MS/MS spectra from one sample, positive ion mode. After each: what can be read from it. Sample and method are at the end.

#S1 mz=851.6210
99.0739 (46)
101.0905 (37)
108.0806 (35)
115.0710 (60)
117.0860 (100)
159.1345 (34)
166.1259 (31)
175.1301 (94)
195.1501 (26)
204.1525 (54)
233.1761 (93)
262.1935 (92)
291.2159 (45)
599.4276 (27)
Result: Fragments with one fitting formula: 108.0806 C7H10N+. No confident formula. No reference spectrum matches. Observed at 401 s.

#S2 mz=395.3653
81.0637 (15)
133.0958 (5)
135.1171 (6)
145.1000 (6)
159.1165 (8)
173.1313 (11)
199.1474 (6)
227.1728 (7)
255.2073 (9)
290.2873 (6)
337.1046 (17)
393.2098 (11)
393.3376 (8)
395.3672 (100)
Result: Ion formula probably C29H47+. A better scan would help confirm this. Observed at 403 s.

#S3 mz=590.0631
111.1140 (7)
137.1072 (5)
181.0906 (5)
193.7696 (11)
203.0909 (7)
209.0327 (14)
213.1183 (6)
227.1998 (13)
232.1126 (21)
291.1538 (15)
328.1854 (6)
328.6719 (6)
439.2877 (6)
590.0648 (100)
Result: Fragments with one fitting formula: 137.1072 C8H13N2+. No confident formula. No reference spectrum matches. Observed at 405 s.

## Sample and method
Source: Homo sapiens
Mass spectrometer: maXis
Study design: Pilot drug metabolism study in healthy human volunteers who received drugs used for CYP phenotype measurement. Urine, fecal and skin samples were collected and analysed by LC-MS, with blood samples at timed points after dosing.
Sample metadata: clinical group: healthy; material: skin
Project: DrugMetabolism
MassIVE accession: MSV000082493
